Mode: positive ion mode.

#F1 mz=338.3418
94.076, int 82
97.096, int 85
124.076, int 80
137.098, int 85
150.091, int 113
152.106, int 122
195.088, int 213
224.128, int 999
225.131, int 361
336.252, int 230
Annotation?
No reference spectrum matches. No confident formula. Fragments with one fitting formula: 124.076 C7H10NO+. It comes off at 8.5 min.

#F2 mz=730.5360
124.995, int 116
184.072, int 999 "C5H15NO4P+"
264.262, int 95
294.274, int 108
339.289, int 108 "C21H39O3+"
375.278, int 86
403.316, int 102
560.507, int 123
589.518, int 700 "C38H69O4+ (C2H8NO4P lost)"
590.524, int 173
Annotation?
Best ion formula, uncertain: C40H77NO8P+. It comes off at 9.3 min.

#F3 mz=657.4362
163.111, int 135 "C11H15O+"
267.123, int 999 "C14H19O5+"
268.126, int 154
323.184, int 971 "C18H27O5+"
324.189, int 198
415.175, int 355 "C23H27O7+"
433.190, int 243
471.237, int 301 "C27H35O7+ (C12H26O lost)"
527.295, int 252 "C31H43O7+ (C8H18O lost)"
528.302, int 138
Identity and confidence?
[M+H]+ of C39H60O8; best candidate, uncertain: CC(C)(C)c1cc(CCC(=O)OCC(CO)(CO)COC(=O)CCc2cc(C(C)(C)C)c(O)c(C(C)(C)C)c2)cc(C(C)(C)C)c1O. It comes off at 8.7 min.
Candidates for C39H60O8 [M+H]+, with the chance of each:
  CC(C)(C)c1cc(CCC(=O)OCC(CO)(CO)COC(=O)CCc2cc(C(C)(C)C)c(O)c(C(C)(C)C)c2)cc(C(C)(C)C)c1O 61%
  CC(C)(C)c1cc(CCC(=O)OCC(C)(COC(=O)CCc2cc(C(C)(C)C)c(O)c(C(C)(C)C)c2)C(O)O)cc(C(C)(C)C)c1O 7%
  not listed 32%

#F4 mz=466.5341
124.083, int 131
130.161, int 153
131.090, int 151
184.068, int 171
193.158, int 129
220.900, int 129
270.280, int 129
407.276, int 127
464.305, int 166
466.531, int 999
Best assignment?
Best ion formula, uncertain: C32H68N+. This scan alone may not settle the call. Much of the strong signal is not assigned to this ion. It comes off at 8.8 min.

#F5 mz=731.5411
184.072, int 173 "C9H12O4+•"
375.216, int 49
375.254, int 52 "C23H35O4+"
377.266, int 999
377.340, int 50
378.270, int 331
379.270, int 61
421.238, int 63
589.518, int 124
590.519, int 55
Best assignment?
Best ion formula, uncertain: C42H76NaO8+. This scan alone may not settle the call. It comes off at 8.2 min.

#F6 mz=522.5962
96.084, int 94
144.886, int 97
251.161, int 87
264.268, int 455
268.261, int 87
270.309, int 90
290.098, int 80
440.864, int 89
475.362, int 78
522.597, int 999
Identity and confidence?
Best ion formula, uncertain: C36H76N+. It comes off at 8.8 min.

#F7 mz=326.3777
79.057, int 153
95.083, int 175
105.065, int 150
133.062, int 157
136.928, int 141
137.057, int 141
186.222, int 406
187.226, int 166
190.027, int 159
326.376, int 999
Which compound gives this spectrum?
Best ion formula, uncertain: C22H48N+. Much of the strong signal is not assigned to this ion. It comes off at 8.1 min.

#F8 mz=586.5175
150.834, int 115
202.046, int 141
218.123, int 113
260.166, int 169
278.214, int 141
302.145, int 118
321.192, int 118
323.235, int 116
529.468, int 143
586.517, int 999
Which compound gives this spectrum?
The ion is C36H69NNaO3+. This ion alone may not settle the call. It comes off at 9.5 min.

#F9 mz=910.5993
85.026, int 96
162.074, int 593
195.119, int 96
302.774, int 121
313.276, int 138 "C22H35N+•"
339.293, int 239 "C24H37N+•"
577.520, int 999 "C37H69O4+"
578.520, int 354
578.598, int 103
910.604, int 345 "C46H89NO14P+ (precursor)"
Identity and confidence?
Best ion formula, uncertain: C46H89NO14P+. It comes off at 8.3 min.
Candidates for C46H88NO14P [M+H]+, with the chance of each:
  CCCCCCC=CCCCCCCCCCC(=O)OCC(COP(=O)(O)OCC(CO)OC1OC(CO)C(O)C(O)C1N)OC(=O)CCCCCCCCCCCCCCC 19%
  not listed 81%

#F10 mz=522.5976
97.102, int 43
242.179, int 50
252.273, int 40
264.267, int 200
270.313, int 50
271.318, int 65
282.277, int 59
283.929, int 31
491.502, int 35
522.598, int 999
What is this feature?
Best ion formula, uncertain: C36H76N+. It comes off at 9.3 min.

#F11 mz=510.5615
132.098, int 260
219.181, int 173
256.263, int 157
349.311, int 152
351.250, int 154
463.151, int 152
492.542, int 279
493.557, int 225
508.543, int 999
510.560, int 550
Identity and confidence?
Best ion formula, uncertain: C34H72NO+. Much of the strong signal is not assigned to this ion. It comes off at 9.4 min.

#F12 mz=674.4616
267.123, int 774 "C14H19O5+"
319.263, int 474 "C21H35O2+"
321.238, int 450
323.186, int 999 "C18H27O5+"
324.189, int 310
379.283, int 469 "C23H39O4+"
433.188, int 340 "C23H29O8+"
471.242, int 305
489.248, int 280 "C27H37O8+ (C12H27N lost)"
527.301, int 394
Best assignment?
[M+NH4]+ of C39H60O8, probably CC(C)(C)c1cc(CCC(=O)OCC(CO)(CO)COC(=O)CCc2cc(C(C)(C)C)c(O)c(C(C)(C)C)c2)cc(C(C)(C)C)c1O. This scan alone may not settle the call. It comes off at 8.7 min.
Candidates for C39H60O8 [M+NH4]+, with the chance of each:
  CC(C)(C)c1cc(CCC(=O)OCC(CO)(CO)COC(=O)CCc2cc(C(C)(C)C)c(O)c(C(C)(C)C)c2)cc(C(C)(C)C)c1O 73%
  not listed 27%

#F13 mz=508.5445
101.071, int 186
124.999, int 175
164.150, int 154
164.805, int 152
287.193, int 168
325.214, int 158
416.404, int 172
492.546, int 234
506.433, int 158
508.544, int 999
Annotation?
Best ion formula, uncertain: C34H70NO+. Much of the strong signal is not assigned to this ion. It comes off at 9.3 min.

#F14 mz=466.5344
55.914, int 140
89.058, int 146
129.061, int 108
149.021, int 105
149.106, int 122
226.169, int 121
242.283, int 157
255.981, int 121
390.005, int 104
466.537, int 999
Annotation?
Best ion formula, uncertain: C32H68N+. It comes off at 9.3 min.

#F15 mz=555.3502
211.129, int 208 "C10H20NaO3+"
212.135, int 72
239.161, int 160 "C12H24NaO3+"
357.190, int 200
358.182, int 83
385.222, int 231
409.291, int 442 "C22H42NaO5+ (C6H10O4 lost)"
410.304, int 153 "C24H42O5+•"
553.304, int 82
555.349, int 999 "C28H52NaO9+ (precursor)"
What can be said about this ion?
Best ion formula, uncertain: C28H52NaO9+. It comes off at 8.2 min.

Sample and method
Organism or sample type: Pseudomonas aeruginosa
Acquired on: maXis
Treatment: bicarbonate
Strain: PAO1
Data set: Bicarbonate and Pseudomonas 3D
Tags: 3D Microbial culture
Repository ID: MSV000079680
